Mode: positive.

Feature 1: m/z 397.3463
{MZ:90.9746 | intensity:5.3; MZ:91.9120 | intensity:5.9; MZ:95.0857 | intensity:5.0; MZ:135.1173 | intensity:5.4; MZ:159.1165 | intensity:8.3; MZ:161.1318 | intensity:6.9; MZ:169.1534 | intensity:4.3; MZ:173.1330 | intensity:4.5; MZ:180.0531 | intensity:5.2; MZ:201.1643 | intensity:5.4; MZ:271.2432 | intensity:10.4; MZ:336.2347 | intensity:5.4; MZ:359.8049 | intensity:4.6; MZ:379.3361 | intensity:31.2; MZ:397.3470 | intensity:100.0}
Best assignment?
Ion C28H45O+, likely [M+H]+ of C28H44O; structure open. Likely class: Steroids and steroid derivatives. Retention 8.3 min.
Candidates for C28H44O [M+H]+, with the chance of each: 32% ergosta-5,7,24(28)-trien-3beta-ol, C=C(CCC(C)C1CCC2C3=CC=C4CC(O)CCC4(C)C3CCC21C)C(C)C; 22% Vitamin D2, C=C1CCC(O)CC1=CC=C1CCCC2(C)C1CCC2C(C)C=CC(C)C(C)C; 8% CC(C)=C(C)CCC(C)C1CCC2C3=CC=C4CC(O)CCC4(C)C3CCC21C; 3% CC1=CC2C(CCC3(C)C(C(C)CCCC(C)C)CCC23)C2(C)CCC(=O)C=C12; 35% other
Peaks: m/z 397.3470 C28H45O+ precursor; m/z 379.3361 C28H43+ loss of H2O; m/z 271.2432 C20H31+; m/z 201.1643 C15H21+; m/z 173.1330 C13H17+; m/z 161.1318 C12H17+; m/z 159.1165 C12H15+; m/z 135.1173 C10H15+; m/z 95.0857 C7H11+

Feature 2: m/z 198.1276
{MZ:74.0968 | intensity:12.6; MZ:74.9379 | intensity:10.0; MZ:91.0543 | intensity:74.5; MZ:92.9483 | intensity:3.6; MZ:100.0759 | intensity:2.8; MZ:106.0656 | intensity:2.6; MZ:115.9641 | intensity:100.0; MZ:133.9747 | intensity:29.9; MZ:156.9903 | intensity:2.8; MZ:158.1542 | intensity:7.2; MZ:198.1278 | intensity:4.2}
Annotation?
The ion is C14H16N+. Much of the strong signal is not assigned to this ion. Retention 8.3 min.

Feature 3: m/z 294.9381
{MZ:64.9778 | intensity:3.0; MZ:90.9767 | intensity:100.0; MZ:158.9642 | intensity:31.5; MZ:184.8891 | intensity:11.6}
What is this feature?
Reads as inorganic or metal-containing ion. Retention 8.4 min.

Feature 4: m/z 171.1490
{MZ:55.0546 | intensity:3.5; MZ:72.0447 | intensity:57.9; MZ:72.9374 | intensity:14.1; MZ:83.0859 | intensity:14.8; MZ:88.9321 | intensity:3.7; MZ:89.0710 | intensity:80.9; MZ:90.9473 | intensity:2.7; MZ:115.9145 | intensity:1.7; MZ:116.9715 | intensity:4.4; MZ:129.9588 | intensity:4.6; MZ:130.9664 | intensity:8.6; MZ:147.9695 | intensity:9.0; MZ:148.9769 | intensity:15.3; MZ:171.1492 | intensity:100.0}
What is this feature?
[M+H]+ of C9H18N2O; best candidate, uncertain: 3-Cyclohexyl-1,1-dimethylurea, CN(C)C(=O)NC1CCCCC1. Retention 8.4 min.
Candidates for C9H18N2O [M+H]+, with the chance of each: 59% 3-Cyclohexyl-1,1-dimethylurea, CN(C)C(=O)NC1CCCCC1; 41% other
Peaks: m/z 171.1492 C9H19N2O+ precursor; m/z 89.0710 C3H9N2O+ loss of C6H10; m/z 83.0859 C6H11+ loss of C3H8N2O; m/z 72.0447 C3H6NO+ loss of C6H13N; m/z 55.0546 C4H7+

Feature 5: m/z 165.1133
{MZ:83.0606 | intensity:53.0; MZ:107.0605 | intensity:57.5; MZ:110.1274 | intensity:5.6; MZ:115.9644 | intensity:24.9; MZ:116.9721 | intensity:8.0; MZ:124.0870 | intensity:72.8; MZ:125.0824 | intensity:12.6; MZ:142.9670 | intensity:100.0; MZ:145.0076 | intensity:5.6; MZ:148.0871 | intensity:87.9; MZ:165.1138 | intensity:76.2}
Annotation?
Best ion formula, uncertain: C8H13N4+. Retention 8.4 min.
Peaks: m/z 165.1138 C8H13N4+ precursor; m/z 148.0871 C8H10N3+ loss of NH3; m/z 125.0824 C5H9N4+ loss of C3H4; m/z 124.0870 C6H10N3+ loss of C2H3N; m/z 107.0605 C6H7N2+ loss of C2H6N2; m/z 83.0606 C4H7N2+ loss of C4H6N2

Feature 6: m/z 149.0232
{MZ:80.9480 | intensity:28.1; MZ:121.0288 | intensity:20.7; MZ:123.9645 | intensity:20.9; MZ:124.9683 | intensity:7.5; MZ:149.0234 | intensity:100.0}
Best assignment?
Best ion formula, uncertain: C8H5O3+. Retention 8.5 min.

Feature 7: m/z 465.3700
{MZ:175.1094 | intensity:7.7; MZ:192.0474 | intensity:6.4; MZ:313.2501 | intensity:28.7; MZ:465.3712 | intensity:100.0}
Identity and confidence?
Ion C30H50NaO2+, likely [M+Na]+ of C30H50O2; structure open. Retention 8.6 min.
Peaks: m/z 465.3712 C30H50NaO2+ precursor; m/z 313.2501 C20H34NaO+; m/z 175.1094 C10H16NaO+

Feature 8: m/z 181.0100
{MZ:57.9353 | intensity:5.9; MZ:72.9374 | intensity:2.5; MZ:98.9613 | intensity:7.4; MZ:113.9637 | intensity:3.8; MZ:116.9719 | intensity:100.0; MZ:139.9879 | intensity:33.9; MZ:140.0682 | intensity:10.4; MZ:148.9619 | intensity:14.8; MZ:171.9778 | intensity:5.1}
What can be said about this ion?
Reads as inorganic or metal-containing ion. Retention 8.6 min.

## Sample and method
Species: Rattus norvegicus
Acquired on: Q Exactive
Study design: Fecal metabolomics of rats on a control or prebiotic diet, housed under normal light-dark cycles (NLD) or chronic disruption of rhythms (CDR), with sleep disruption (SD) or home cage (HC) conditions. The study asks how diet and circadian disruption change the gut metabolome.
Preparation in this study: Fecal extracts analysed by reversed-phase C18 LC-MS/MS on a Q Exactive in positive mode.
Sample metadata: treatment: prebiotic diet; material: feces; setting: normal light-dark cycle
Title: ONR Primary - Rat - fecal
